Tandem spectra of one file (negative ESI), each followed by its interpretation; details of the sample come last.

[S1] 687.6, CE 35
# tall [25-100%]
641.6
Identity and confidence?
Likely inorganic or metal-containing ion. A better scan would help confirm this. Retention 52.3 min.

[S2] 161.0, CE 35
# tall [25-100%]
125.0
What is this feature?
Best ion formula, uncertain: C6H3Cl2O-. May be an in-source fragment. Retention 51.8 min.

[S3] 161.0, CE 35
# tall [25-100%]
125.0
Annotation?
Best ion formula, uncertain: C6H3Cl2O-. May be an in-source fragment. Retention 52.8 min.

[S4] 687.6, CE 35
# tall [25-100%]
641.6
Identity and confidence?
Likely inorganic or metal-containing ion. A better scan would help confirm this. Retention 52.3 min.

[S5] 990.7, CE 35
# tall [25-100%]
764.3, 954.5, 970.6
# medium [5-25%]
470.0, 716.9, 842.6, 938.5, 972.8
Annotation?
Best ion formula, uncertain: C56H97NO11P-. Retention 52.7 min.

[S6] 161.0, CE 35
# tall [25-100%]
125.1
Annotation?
Composition C6H3Cl2O-; not identified further. May be an in-source fragment. Retention 52.3 min.

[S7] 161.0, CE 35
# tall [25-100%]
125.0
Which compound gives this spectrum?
Best ion formula, uncertain: C6H3Cl2O-. May be an in-source fragment. Retention 52.4 min.

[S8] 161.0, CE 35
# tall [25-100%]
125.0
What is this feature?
Composition C6H3Cl2O-; not identified further. May be an in-source fragment. Retention 51.8 min.

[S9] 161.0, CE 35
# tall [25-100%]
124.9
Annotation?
Composition C6H3Cl2O-; not identified further. May be an in-source fragment. Retention 52.0 min.

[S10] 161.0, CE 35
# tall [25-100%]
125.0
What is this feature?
Composition C6H3Cl2O-; not identified further. May be an in-source fragment. Retention 52.5 min.

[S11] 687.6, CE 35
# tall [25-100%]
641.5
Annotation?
Likely inorganic or metal-containing ion. A better scan would help confirm this. Retention 52.2 min.

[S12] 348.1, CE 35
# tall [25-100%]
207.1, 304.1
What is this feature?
[M-H]- of C16H19N3O4S; a weak lead is Ampicillin, CC1(C)SC2C(NC(=O)C(N)c3ccccc3)C(=O)N2C1C(=O)O or something close to it. A better scan would help confirm this. Retention 52.3 min.
Chance of each structure for C16H19N3O4S [M-H]-: Ampicillin, CC1(C)SC2C(NC(=O)C(N)c3ccccc3)C(=O)N2C1C(=O)O 0.56 | CC1(C)SC2CN(NC(=O)Cc3ccccc3)C(=O)N2C1C(=O)O 0.06 | Penicillin T, CC1(C)SC2C(NC(=O)Cc3ccc(N)cc3)C(=O)N2C1C(=O)O 0.06 | cephradine, CC1=C(C(=O)O)N2C(=O)C(NC(=O)C(N)C3=CCC=CC3)C2SC1 0.04 | not listed 0.28

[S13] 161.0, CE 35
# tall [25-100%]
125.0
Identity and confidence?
Composition C6H3Cl2O-; not identified further. May be an in-source fragment. Retention 52.0 min.

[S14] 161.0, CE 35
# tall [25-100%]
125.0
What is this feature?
Composition C6H3Cl2O-; not identified further. May be an in-source fragment. Retention 52.2 min.

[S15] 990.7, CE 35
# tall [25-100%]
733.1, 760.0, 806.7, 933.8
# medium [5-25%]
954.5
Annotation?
Best ion formula, uncertain: C56H97NO11P-. Retention 52.2 min.

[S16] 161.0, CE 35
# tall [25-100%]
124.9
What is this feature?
Best ion formula, uncertain: C6H3Cl2O-. May be an in-source fragment. Retention 52.0 min.

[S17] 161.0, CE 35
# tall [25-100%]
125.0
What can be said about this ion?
Best ion formula, uncertain: C6H3Cl2O-. May be an in-source fragment. Retention 52.8 min.

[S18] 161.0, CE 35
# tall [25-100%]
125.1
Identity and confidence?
Composition C6H3Cl2O-; not identified further. May be an in-source fragment. Retention 52.1 min.

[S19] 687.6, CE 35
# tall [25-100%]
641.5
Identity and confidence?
Likely inorganic or metal-containing ion. A better scan would help confirm this. Retention 52.2 min.

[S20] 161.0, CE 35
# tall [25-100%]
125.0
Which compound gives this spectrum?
Best ion formula, uncertain: C6H3Cl2O-. May be an in-source fragment. Retention 52.4 min.

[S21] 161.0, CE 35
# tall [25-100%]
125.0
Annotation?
Best ion formula, uncertain: C6H3Cl2O-. May be an in-source fragment. Retention 52.5 min.

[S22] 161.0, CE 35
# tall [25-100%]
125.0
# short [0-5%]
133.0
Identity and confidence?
Best ion formula, uncertain: C6H3Cl2O-. May be an in-source fragment. Retention 52.2 min.

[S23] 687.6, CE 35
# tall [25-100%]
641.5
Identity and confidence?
Likely inorganic or metal-containing ion. A better scan would help confirm this. Retention 51.9 min.

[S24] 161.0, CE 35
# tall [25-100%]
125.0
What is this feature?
Composition C6H3Cl2O-; not identified further. May be an in-source fragment. Retention 51.8 min.

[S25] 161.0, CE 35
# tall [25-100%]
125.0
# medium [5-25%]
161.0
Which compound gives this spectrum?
Composition C6H3Cl2O-; not identified further. May be an in-source fragment. Retention 52.3 min.

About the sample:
Listed for the study as a whole: Jatropha curcas, blank sample
Mass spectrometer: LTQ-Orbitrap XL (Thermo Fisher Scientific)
Run details: isolate: KDRI2022_SE15_JC0001; tissue: fruit; organism: Jatropha curcas; dev stage: stage 1 (female flower-buds)
Dataset: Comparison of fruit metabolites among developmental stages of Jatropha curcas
